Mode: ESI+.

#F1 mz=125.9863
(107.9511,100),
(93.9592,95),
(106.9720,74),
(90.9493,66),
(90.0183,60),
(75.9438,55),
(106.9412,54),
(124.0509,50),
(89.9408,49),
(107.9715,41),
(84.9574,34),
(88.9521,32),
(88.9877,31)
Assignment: Likely inorganic or metal-containing ion. Confidence 0.65. Observed at 10.0 min.

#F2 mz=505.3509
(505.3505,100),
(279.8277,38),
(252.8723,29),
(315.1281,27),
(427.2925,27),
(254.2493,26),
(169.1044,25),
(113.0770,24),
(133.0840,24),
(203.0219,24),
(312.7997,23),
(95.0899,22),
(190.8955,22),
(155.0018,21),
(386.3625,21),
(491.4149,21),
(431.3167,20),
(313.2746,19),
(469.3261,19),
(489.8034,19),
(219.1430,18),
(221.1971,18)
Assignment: Tentative composition C30H49O6+. This scan alone may not settle the call. Much of the strong signal is not assigned to this ion. Observed at 8.4 min.

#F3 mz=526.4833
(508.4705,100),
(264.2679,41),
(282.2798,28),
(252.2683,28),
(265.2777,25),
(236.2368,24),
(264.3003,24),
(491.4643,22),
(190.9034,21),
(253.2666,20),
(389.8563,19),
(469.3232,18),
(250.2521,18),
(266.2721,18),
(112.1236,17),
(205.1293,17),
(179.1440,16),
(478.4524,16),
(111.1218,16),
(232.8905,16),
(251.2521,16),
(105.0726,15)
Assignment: Ion formula C32H64NO4+; adduct and structure open. Observed at 9.4 min.

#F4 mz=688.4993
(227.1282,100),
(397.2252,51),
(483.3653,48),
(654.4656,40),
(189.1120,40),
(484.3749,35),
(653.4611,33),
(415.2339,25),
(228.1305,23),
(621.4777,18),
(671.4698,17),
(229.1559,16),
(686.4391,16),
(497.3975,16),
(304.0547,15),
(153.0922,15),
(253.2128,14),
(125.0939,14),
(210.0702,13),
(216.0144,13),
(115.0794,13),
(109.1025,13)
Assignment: Ion formula C37H70NO10+; adduct and structure open. This scan alone may not settle the call. Observed at 8.5 min.

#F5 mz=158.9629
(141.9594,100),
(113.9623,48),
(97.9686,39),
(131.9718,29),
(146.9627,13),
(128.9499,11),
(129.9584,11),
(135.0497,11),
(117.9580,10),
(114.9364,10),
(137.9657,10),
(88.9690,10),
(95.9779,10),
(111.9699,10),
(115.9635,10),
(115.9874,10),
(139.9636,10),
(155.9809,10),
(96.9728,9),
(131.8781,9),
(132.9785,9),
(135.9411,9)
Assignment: Likely inorganic or metal-containing ion. Confidence 0.65. Observed at 10.0 min.

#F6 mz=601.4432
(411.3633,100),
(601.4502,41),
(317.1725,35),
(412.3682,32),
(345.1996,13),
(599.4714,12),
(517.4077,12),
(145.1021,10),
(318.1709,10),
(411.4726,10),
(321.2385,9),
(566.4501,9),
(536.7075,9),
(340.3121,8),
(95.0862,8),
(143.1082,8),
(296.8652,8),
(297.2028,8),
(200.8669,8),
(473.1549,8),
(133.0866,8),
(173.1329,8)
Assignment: Low-mass fragments fit 173.1329 C13H17+, 133.0866 C6H13O3+. No formula scored well. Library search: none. Observed at 9.6 min.

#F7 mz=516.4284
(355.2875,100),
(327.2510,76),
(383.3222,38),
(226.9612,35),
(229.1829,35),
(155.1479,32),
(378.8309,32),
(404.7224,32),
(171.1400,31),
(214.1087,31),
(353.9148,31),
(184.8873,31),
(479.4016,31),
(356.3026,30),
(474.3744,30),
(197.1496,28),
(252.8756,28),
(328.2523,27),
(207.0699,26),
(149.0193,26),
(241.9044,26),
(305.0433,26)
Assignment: Ion formula C29H58NO6+; adduct and structure open. This scan alone may not settle the call. Much of the strong signal is not assigned to this ion. Observed at 9.8 min.

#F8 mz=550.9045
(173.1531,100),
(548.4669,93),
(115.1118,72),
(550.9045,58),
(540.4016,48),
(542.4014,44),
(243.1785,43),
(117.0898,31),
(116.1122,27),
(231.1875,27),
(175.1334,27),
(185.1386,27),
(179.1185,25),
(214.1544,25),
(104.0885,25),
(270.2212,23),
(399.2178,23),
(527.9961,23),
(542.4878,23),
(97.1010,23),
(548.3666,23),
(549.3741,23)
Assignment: Low-mass fragments fit 115.1118 C7H15O+, 97.1010 C7H13+. No formula scored well. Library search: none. Observed at 8.8 min.

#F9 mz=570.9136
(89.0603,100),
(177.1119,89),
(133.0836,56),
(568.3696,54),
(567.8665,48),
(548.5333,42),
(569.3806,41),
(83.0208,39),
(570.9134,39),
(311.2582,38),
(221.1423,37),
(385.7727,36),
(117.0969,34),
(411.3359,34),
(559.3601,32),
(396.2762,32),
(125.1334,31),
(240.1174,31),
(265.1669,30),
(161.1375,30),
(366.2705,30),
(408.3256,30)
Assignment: Low-mass fragments fit 89.0603 C4H9O2+. No formula scored well. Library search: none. Observed at 7.9 min.

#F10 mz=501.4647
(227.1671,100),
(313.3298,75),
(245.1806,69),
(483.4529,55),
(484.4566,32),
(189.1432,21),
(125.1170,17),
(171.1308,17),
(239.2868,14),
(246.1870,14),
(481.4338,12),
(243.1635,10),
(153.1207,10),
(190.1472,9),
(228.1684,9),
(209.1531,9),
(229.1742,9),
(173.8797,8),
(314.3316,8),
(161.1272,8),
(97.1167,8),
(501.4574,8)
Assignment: Precursor loses H2O to 483.4529. No formula scored well. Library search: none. Observed at 8.1 min.

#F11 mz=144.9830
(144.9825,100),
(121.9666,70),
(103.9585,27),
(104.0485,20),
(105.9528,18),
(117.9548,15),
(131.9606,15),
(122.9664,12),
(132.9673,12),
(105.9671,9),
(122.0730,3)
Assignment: Likely inorganic or metal-containing ion. Confidence 0.80. Observed at 9.9 min.

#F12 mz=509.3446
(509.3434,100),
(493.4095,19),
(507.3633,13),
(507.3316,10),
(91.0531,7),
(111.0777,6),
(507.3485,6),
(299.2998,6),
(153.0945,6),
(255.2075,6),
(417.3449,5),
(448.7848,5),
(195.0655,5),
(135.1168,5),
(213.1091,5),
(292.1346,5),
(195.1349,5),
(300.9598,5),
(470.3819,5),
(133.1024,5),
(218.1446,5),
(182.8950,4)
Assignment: Low-mass fragments fit 135.1168 C10H15+. No formula scored well. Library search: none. Observed at 7.9 min.

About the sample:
Organism: Homo sapiens
MS platform: maXis
Sample: method: C18 reverse phase, ESI positive, maXis; extract: ethanol-water (1:1); clinical group: psoriasis; material: skin swab
Project: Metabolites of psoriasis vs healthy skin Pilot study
